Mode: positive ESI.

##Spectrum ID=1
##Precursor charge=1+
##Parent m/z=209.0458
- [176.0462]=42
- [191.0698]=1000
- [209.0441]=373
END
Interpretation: Tentative composition C10H9O5+. This scan alone may not settle the call. Much of the strong signal is not assigned to this ion. Retention time: 239 s.

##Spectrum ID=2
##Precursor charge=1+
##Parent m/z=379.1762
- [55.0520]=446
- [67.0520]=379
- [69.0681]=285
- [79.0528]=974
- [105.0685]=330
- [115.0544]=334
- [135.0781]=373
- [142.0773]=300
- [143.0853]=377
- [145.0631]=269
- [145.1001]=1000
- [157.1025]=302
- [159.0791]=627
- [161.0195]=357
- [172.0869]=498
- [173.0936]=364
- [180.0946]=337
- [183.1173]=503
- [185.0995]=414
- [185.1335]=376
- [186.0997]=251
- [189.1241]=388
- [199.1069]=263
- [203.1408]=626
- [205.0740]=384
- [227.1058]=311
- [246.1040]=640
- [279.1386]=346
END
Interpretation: Ion formula C20H27O7+; adduct and structure open. This scan alone may not settle the call. Retention time: 244 s.

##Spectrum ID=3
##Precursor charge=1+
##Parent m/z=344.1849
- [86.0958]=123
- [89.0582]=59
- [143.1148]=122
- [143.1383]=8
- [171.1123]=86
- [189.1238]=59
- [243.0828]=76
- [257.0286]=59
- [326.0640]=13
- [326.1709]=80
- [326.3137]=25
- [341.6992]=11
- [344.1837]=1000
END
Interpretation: Losses from the precursor: H2O to 326.1709. Low-mass fragments fit 89.0582 C4H9O2+, 86.0958 C5H12N+. Possible markers: 89.0582 (polyethylene glycol unit), 86.0958 (leucine or isoleucine immonium). Retention time: 246 s.

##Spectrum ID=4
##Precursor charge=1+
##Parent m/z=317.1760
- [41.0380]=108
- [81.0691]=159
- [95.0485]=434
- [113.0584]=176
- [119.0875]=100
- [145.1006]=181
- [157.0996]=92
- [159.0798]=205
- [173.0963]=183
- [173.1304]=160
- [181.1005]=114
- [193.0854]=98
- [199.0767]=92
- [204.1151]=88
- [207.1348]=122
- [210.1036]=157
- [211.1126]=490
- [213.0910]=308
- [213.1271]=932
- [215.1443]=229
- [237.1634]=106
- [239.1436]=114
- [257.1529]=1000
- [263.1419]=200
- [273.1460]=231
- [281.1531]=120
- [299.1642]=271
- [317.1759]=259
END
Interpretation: Tentative composition C19H25O4+. (p = 0.80). Retention time: 248 s.
Fragment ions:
317.1759 = C19H25O4+ (precursor)
281.1531 = C19H21O2+ (loss of 2 H2O)
273.1460 = C17H21O3+ (loss of C2H4O)
263.1419 = C19H19O+ (loss of 3 H2O)
257.1529 = C17H21O2+ (loss of C2H4O2)
237.1634 = C18H21+ (loss of CH4O4)
213.1271 = C15H17O+
210.1036 = C15H14O+•
193.0854 = C11H13O3+
181.1005 = C14H13+
173.1304 = C13H17+
159.0798 = C11H11O+
157.0996 = C12H13+
145.1006 = C11H13+
113.0584 = C6H9O2+
95.0485 = C6H7O+
81.0691 = C6H9+
41.0380 = C3H5+

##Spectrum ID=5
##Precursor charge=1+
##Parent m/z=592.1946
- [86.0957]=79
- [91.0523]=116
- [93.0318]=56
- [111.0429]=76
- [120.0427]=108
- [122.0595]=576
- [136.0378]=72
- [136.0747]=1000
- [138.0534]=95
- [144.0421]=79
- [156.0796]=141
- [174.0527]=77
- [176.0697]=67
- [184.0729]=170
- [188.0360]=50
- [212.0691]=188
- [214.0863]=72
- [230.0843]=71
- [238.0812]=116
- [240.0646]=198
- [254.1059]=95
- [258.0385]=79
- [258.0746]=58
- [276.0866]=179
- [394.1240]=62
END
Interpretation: Low-mass fragments fit 156.0796 C11H10N+, 122.0595 C7H8NO+, 86.0957 C5H12N+. Retention time: 248 s.

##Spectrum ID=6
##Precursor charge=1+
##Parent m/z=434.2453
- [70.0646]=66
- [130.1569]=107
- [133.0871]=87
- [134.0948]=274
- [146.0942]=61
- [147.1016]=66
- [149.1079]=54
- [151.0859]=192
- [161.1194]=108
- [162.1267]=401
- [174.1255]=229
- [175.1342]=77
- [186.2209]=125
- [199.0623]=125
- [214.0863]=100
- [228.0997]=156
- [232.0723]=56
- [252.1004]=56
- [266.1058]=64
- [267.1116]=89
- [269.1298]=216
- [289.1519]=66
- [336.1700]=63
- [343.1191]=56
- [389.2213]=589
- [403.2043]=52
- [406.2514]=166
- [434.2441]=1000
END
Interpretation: Low-mass fragments fit 162.1267 C11H16N+, 134.0948 C9H12N+, 70.0646 C4H8N+. Ranked ion formulas (unconfirmed): C26H32N3O3+ (score 0.29, explains 80%). Retention time: 249 s.

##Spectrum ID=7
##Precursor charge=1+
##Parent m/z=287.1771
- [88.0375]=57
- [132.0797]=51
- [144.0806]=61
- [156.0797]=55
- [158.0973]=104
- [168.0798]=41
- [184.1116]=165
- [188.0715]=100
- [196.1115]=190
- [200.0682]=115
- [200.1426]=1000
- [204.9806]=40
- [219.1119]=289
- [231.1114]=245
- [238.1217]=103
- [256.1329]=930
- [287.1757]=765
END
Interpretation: Losses from the precursor: C4H8 to 231.1114, C5H8 to 219.1119, C3H9NO2 to 196.1115. Ranked ion formulas (unconfirmed): C17H23N2O2+ (score 0.89, explains 77%). The first would be C17H22N2O2 as [M+H]+. If C17H23N2O2+: main product ions: 256.1329 C16H18NO2+, 238.1217 C16H16NO+, 231.1114 C13H15N2O2+, 219.1119 C12H15N2O2+, 200.1426 C14H18N+, 200.0682 C12H10NO2+, 196.1115 C14H14N+, 184.1116 C13H14N+, 168.0798 C12H10N+, 156.0797 C11H10N+, 144.0806 C10H10N+, 132.0797 C9H10N+. Retention time: 253 s.

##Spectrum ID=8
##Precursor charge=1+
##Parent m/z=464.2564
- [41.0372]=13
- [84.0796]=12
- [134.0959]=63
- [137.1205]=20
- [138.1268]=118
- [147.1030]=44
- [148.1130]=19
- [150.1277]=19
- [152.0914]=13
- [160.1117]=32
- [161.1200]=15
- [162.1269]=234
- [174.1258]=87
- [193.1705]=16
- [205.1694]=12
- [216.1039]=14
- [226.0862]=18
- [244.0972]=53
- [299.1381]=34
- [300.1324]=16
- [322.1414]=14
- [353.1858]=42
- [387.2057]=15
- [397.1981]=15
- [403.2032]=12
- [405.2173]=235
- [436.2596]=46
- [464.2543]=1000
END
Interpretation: Likely formula C27H33N3O4 ([M+H]+, ion C27H34N3O4+). (p = 0.97). Retention time: 253 s.
Fragment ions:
464.2543 = C27H34N3O4+ (precursor)
387.2057 = C25H27N2O2+ (loss of C2H7NO2)
322.1414 = C20H20NO3+
300.1324 = C16H18N3O3+
299.1381 = C17H19N2O3+
244.0972 = C17H12N2+•
205.1694 = C13H21N2+
174.1258 = C12H16N+
162.1269 = C11H16N+
160.1117 = C11H14N+
152.0914 = C5H14NO4+
150.1277 = C10H16N+
147.1030 = C10H13N+•
138.1268 = C9H16N+
134.0959 = C9H12N+
84.0796 = C5H10N+
Ranked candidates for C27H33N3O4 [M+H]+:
0.29 Paraherquamide b, CN1C(=O)C23CCCN2CC12CC1(C(=O)Nc4c1ccc1c4OC=CC(C)(C)O1)C(C)(C)C2C3
0.04 C=C1COc2ccc3c(c2OC1)NC(=O)C31CC23CN4CCCCC4(CC2C1(C)C)C(=O)N3C
0.67 other

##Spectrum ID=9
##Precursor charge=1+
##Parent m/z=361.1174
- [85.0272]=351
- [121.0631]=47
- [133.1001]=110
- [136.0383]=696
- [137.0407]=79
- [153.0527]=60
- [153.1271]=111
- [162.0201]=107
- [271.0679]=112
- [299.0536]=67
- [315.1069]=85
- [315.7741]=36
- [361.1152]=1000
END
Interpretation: Losses from the precursor: CH2O2 to 315.1069. Low-mass fragments fit 153.1271 C10H17O+, 133.1001 C10H13+, 85.0272 C4H5O2+. Ranked ion formulas (unconfirmed): C14H22N2O7P+ (score 0.22, explains 87%); C16H17N4O6+ (score 0.11, explains 87%). Retention time: 254 s.

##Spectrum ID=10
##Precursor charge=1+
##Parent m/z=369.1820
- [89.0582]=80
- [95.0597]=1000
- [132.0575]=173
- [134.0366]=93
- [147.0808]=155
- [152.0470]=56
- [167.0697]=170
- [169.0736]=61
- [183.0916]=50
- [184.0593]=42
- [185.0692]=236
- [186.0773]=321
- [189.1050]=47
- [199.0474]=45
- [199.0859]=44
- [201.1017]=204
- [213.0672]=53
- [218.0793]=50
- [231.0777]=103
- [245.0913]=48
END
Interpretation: Tentative composition C21H25N2O4+. (p = 0.56). Retention time: 258 s.
Fragment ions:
245.0913 = C13H13N2O3+
218.0793 = C12H12NO3+
201.1017 = C12H13N2O+
199.0859 = C12H11N2O+
186.0773 = C11H10N2O+•
185.0692 = C11H9N2O+
184.0593 = C8H10NO4+
167.0697 = C9H11O3+
95.0597 = C5H7N2+
Ranked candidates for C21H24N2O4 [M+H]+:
0.34 COc1ccc2[nH]c3c(c2c1)CCNC3c1cc(OC)c(OC)c(OC)c1
0.66 other

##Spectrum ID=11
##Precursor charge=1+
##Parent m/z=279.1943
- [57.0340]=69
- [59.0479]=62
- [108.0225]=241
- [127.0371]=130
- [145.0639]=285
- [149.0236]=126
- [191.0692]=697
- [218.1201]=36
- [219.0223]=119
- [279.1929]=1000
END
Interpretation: Low-mass fragments fit 59.0479 C3H7O+, 57.0340 C3H5O+. Retention time: 260 s.

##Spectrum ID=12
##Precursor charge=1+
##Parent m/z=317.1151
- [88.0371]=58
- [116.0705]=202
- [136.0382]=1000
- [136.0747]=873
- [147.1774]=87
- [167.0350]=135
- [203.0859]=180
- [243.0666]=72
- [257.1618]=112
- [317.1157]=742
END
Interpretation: Ranked ion formulas (unconfirmed): C16H17N2O5+ (score 0.77, explains 64%). The first would be C16H16N2O5 as [M+H]+. If C16H17N2O5+: main product ions: 136.0747 C8H10NO+, 136.0382 C7H6NO2+, 116.0705 C5H10NO2+. Retention time: 262 s.

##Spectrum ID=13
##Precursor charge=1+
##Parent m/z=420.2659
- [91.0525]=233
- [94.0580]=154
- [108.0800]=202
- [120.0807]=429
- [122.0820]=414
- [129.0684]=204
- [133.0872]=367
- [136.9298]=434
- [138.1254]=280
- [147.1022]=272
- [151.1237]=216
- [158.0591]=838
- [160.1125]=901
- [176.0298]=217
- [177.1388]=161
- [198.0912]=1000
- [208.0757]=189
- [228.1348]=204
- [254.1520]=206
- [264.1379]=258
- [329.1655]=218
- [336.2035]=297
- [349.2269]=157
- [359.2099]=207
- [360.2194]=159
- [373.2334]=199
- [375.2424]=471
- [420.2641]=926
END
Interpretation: Low-mass fragments fit 129.0684 C10H9+, 120.0807 C8H10N+, 108.0800 C7H10N+. Possible markers: 120.0807 (phenylalanine immonium). Retention time: 264 s.

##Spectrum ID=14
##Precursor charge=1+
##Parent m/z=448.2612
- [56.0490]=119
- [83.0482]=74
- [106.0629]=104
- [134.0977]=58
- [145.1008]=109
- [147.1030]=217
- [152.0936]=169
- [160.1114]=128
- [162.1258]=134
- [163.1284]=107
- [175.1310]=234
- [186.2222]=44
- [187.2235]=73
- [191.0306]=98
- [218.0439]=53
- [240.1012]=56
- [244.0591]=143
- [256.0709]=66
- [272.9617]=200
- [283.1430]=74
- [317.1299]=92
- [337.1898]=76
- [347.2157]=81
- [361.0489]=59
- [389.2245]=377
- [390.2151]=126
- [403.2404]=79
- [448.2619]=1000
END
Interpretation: Low-mass fragments fit 162.1258 C11H16N+, 160.1114 C11H14N+, 145.1008 C11H13+, 56.0490 C3H6N+. Retention time: 265 s.

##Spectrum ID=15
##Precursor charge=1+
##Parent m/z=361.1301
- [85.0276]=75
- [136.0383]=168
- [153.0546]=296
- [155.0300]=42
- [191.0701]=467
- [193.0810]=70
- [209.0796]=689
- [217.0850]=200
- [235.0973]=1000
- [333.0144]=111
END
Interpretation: Ion formula C19H21O7+; adduct and structure open. This scan alone may not settle the call. Retention time: 266 s.

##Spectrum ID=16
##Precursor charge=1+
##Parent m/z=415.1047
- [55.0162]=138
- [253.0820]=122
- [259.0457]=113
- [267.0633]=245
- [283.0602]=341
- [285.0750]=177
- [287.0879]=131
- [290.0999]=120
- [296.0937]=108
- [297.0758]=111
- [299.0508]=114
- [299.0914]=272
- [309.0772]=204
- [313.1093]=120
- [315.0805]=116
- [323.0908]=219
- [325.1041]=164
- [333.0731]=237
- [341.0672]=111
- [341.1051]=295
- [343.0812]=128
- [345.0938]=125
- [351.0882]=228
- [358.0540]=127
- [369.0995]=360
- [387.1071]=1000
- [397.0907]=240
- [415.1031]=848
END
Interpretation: Tentative composition C22H15N4O5+. (p = 0.55). Retention time: 268 s.
Fragment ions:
415.1031 = C22H15N4O5+ (precursor)
397.0907 = C22H13N4O4+ (loss of H2O)
387.1071 = C21H15N4O4+ (loss of CO)
345.0938 = C19H13N4O3+ (loss of C3H2O2)
343.0812 = C19H11N4O3+ (loss of C3H4O2)
341.0672 = C21H11NO4+•
313.1093 = C21H15NO2+•
309.0772 = C21H11NO2+•
299.0914 = C18H11N4O+
299.0508 = C14H9N3O5+•
296.0937 = C20H12N2O+•
253.0820 = C14H11N3O2+•

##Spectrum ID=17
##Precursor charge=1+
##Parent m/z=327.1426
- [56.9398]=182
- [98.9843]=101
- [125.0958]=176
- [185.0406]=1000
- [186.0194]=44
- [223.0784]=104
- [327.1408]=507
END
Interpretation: Low-mass fragments fit 125.0958 C8H13O+. Ranked ion formulas (unconfirmed): C14H24NaO7+ (score 0.15, explains 69%). Retention time: 268 s.

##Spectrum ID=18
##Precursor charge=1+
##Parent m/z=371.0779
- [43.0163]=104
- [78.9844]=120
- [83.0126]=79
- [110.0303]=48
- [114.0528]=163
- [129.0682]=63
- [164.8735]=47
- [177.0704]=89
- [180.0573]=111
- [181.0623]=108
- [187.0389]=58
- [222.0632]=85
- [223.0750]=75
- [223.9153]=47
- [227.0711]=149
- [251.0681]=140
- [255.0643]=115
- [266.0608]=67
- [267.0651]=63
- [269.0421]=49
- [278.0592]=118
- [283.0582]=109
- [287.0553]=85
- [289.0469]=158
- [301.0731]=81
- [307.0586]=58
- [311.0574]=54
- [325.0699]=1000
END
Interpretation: Tentative composition C19H15O8+. This scan alone may not settle the call. (p = 0.70). Retention time: 269 s.
Fragment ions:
325.0699 = C18H13O6+ (loss of CH2O2)
307.0586 = C18H11O5+ (loss of CH2O2 + H2O)
283.0582 = C16H11O5+ (loss of C3H4O3)
269.0421 = C15H9O5+
255.0643 = C15H11O4+
251.0681 = C16H11O3+
223.0750 = C15H11O2+
181.0623 = C13H9O+
129.0682 = C10H9+
83.0126 = C4H3O2+

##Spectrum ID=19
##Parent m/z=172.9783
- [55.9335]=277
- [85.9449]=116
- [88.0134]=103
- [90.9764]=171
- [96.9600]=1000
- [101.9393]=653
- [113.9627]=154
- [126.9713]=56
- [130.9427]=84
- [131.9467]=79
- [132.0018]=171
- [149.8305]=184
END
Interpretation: Likely inorganic or metal-containing ion. (p = 0.80). Retention time: 273 s.

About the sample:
Organism or sample type: Aspergillus parvulus
Instrument: 6545 Q-TOF LC/MS
Study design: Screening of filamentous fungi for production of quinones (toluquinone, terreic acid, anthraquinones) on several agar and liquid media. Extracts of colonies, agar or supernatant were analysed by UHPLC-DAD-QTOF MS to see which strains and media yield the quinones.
Strain: IBT 22039
Medium: potato dextrose agar
Setting: agar plate screening
Dataset: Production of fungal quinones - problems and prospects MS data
Tags: Penicillium, quinones, toluquinone, terreic acid, anthraquinones
